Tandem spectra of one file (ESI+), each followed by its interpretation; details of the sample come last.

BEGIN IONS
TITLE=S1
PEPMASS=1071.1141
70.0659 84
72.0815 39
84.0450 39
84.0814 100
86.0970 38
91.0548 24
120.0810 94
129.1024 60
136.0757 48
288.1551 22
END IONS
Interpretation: By mass alone: 129.1024 C6H13N2O+, 120.0810 C8H10N+, 91.0548 C7H7+, 86.0970 C5H12N+, 84.0814 C5H10N+, 84.0450 C4H6NO+, 72.0815 C4H10N+, 70.0659 C4H8N+. Possible markers: 120.0810 (phenylalanine immonium), 91.0548 (benzyl or tropylium), 86.0970 (leucine or isoleucine immonium). Elutes at 476 s.

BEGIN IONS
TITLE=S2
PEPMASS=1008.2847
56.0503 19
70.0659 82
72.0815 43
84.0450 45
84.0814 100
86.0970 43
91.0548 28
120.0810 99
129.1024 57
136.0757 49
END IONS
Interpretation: By mass alone: 129.1024 C6H13N2O+, 120.0810 C8H10N+, 91.0548 C7H7+, 86.0970 C5H12N+, 84.0814 C5H10N+, 84.0450 C4H6NO+, 72.0815 C4H10N+, 70.0659 C4H8N+. Possible markers: 120.0810 (phenylalanine immonium), 91.0548 (benzyl or tropylium), 86.0970 (leucine or isoleucine immonium). Elutes at 477 s.

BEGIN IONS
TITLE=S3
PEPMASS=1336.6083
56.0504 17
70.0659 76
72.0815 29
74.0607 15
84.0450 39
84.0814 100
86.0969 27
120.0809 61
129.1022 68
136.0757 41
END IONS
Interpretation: By mass alone: 120.0809 C8H10N+, 86.0969 C5H12N+, 84.0814 C5H10N+, 84.0450 C4H6NO+, 74.0607 C3H8NO+, 72.0815 C4H10N+, 70.0659 C4H8N+. Possible markers: 120.0809 (phenylalanine immonium), 86.0969 (leucine or isoleucine immonium), 84.0814 (lysine or pipecolate immonium). Elutes at 477 s.

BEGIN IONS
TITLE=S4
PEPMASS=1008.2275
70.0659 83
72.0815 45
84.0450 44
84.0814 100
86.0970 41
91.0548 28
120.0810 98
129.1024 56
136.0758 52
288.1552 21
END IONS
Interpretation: By mass alone: 129.1024 C6H13N2O+, 120.0810 C8H10N+, 91.0548 C7H7+, 86.0970 C5H12N+, 84.0814 C5H10N+, 84.0450 C4H6NO+, 72.0815 C4H10N+, 70.0659 C4H8N+. Possible markers: 120.0810 (phenylalanine immonium), 91.0548 (benzyl or tropylium), 86.0970 (leucine or isoleucine immonium). Elutes at 479 s.

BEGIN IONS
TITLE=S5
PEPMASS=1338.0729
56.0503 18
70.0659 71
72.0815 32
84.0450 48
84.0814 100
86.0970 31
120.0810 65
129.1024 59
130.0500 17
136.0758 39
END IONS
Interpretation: By mass alone: 130.0500 C5H8NO3+, 129.1024 C6H13N2O+, 120.0810 C8H10N+, 86.0970 C5H12N+, 84.0814 C5H10N+, 84.0450 C4H6NO+, 72.0815 C4H10N+, 70.0659 C4H8N+. Possible markers: 120.0810 (phenylalanine immonium), 86.0970 (leucine or isoleucine immonium), 84.0814 (lysine or pipecolate immonium). Elutes at 480 s.

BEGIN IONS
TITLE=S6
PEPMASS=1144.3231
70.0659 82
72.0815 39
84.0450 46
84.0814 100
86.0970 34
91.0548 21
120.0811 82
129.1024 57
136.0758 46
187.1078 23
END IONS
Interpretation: By mass alone: 136.0758 C8H10NO+, 129.1024 C6H13N2O+, 120.0811 C8H10N+, 91.0548 C7H7+, 86.0970 C5H12N+, 84.0814 C5H10N+, 84.0450 C4H6NO+, 72.0815 C4H10N+, 70.0659 C4H8N+. Possible markers: 136.0758 (tyrosine immonium), 120.0811 (phenylalanine immonium), 91.0548 (benzyl or tropylium). Elutes at 481 s.

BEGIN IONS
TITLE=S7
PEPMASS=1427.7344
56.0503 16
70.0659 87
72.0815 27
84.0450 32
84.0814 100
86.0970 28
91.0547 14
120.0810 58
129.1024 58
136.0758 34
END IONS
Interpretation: By mass alone: 136.0758 C8H10NO+, 129.1024 C6H13N2O+, 120.0810 C8H10N+, 91.0547 C7H7+, 86.0970 C5H12N+, 84.0814 C5H10N+, 84.0450 C4H6NO+, 72.0815 C4H10N+, 70.0659 C4H8N+. Possible markers: 136.0758 (tyrosine immonium), 120.0810 (phenylalanine immonium), 86.0970 (leucine or isoleucine immonium). Elutes at 482 s.

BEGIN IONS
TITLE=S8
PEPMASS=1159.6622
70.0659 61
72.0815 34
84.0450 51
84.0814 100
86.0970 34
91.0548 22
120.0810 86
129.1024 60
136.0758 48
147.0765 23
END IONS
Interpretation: By mass alone: 147.0765 C5H11N2O3+, 129.1024 C6H13N2O+, 120.0810 C8H10N+, 91.0548 C7H7+, 86.0970 C5H12N+, 84.0814 C5H10N+, 84.0450 C4H6NO+, 72.0815 C4H10N+, 70.0659 C4H8N+. Possible markers: 120.0810 (phenylalanine immonium), 91.0548 (benzyl or tropylium), 86.0970 (leucine or isoleucine immonium). Elutes at 505 s.

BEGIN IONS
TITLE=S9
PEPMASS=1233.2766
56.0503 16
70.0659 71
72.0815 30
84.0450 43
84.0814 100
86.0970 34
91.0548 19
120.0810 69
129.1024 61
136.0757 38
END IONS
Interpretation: By mass alone: 129.1024 C6H13N2O+, 120.0810 C8H10N+, 91.0548 C7H7+, 86.0970 C5H12N+, 84.0814 C5H10N+, 84.0450 C4H6NO+, 72.0815 C4H10N+, 70.0659 C4H8N+. Possible markers: 120.0810 (phenylalanine immonium), 91.0548 (benzyl or tropylium), 86.0970 (leucine or isoleucine immonium). Elutes at 508 s.

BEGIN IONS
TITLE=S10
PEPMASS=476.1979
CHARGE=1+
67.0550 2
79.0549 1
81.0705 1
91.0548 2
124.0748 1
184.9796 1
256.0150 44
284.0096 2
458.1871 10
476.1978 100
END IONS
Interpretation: By mass alone: 91.0548 C7H7+, 67.0550 C5H7+. Elutes at 553 s.

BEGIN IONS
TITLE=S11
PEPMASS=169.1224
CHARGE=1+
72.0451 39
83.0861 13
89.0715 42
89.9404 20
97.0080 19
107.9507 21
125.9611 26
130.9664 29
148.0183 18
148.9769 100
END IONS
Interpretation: Tentative composition C10H17O2+. This spectrum alone may not be enough to confirm it. Some main peaks are unassigned, so the spectrum may be mixed. Elutes at 1012 s.

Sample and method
Species: Homo sapiens
Study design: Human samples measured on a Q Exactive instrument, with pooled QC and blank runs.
Method: Q Exactive
Data set: data grenoble-08-06-2020-blabla
